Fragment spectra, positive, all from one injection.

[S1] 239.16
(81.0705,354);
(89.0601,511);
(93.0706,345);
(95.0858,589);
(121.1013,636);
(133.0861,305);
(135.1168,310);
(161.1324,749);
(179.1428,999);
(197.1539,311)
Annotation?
Low-mass fragments fit 133.0861 C6H13O3+, 93.0706 C7H9+, 89.0601 C4H9O2+, 81.0705 C6H9+. RT = 5.6 min

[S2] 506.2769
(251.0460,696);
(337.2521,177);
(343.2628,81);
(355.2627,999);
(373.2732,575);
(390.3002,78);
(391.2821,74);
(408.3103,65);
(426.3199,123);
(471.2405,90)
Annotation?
No confident match or formula. RT = 5.5 min

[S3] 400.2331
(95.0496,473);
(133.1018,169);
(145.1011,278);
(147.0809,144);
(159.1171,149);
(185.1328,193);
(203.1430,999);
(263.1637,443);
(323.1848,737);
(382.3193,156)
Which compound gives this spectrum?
Low-mass fragments fit 159.1171 C12H15+, 145.1011 C11H13+, 133.1018 C10H13+, 95.0496 C6H7O+. RT = 5.7 min

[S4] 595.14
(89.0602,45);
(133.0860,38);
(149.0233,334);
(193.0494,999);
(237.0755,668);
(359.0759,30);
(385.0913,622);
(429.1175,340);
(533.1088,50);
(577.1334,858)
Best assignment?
Unassigned. RT = 5.7 min

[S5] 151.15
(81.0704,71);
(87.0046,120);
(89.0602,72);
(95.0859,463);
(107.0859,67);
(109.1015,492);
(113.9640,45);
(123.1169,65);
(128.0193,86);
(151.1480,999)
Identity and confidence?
Low-mass fragments fit 123.1169 C9H15+, 109.1015 C8H13+, 107.0859 C8H11+, 95.0859 C7H11+, 81.0704 C6H9+. RT = 5.7 min

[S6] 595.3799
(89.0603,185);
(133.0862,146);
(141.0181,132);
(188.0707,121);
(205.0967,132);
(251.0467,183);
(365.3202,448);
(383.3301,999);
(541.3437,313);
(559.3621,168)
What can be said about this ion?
Low-mass fragments fit 133.0862 C6H13O3+, 89.0603 C4H9O2+. RT = 5.6 min

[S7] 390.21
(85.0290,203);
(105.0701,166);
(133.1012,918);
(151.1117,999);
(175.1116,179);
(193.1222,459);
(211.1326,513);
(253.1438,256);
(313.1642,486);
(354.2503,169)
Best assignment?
Low-mass fragments fit 151.1117 C10H15O+, 133.1012 C10H13+, 105.0701 C8H9+, 85.0290 C4H5O2+. RT = 5.5 min

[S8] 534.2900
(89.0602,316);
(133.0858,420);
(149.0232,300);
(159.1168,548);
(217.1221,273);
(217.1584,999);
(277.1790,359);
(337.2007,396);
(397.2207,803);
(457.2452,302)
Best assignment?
Low-mass fragments fit 159.1168 C12H15+, 133.0858 C6H13O3+, 89.0602 C4H9O2+. RT = 5.7 min

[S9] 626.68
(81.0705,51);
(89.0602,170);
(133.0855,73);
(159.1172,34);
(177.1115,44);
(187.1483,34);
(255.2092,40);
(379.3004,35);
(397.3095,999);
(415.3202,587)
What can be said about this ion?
Low-mass fragments fit 89.0602 C4H9O2+, 81.0705 C6H9+. RT = 5.5 min

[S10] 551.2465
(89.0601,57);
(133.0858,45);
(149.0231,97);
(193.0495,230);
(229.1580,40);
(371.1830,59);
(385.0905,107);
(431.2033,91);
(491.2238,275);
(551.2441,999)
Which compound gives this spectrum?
Low-mass fragments fit 133.0858 C6H13O3+, 89.0601 C4H9O2+. RT = 5.7 min

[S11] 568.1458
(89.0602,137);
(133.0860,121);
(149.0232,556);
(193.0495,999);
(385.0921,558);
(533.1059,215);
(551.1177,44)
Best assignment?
Low-mass fragments fit 133.0860 C6H13O3+, 89.0602 C4H9O2+. RT = 5.7 min

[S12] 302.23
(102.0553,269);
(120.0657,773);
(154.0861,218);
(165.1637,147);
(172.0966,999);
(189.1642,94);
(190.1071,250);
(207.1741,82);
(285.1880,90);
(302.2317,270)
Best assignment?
Low-mass fragments fit 102.0553 C4H8NO2+. RT = 5.5 min

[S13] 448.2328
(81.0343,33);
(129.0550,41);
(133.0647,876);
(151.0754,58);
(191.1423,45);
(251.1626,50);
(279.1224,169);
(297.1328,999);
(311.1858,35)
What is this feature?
No confident match or formula. RT = 5.6 min

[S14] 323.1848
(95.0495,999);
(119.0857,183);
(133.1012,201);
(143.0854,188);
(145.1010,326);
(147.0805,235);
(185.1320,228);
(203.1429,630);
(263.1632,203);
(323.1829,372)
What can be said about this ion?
Low-mass fragments fit 145.1010 C11H13+, 143.0854 C11H11+, 133.1012 C10H13+, 119.0857 C9H11+, 95.0495 C6H7O+. RT = 5.6 min

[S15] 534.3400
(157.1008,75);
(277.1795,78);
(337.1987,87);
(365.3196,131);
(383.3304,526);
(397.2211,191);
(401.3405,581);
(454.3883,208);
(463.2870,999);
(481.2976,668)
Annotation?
Low-mass fragments fit 157.1008 C12H13+. RT = 5.5 min

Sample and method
Sample origin: Homo sapiens
Acquired on: Q Exactive
Material: feces
Method: Q Exactive
Project: AMG SeedGrant
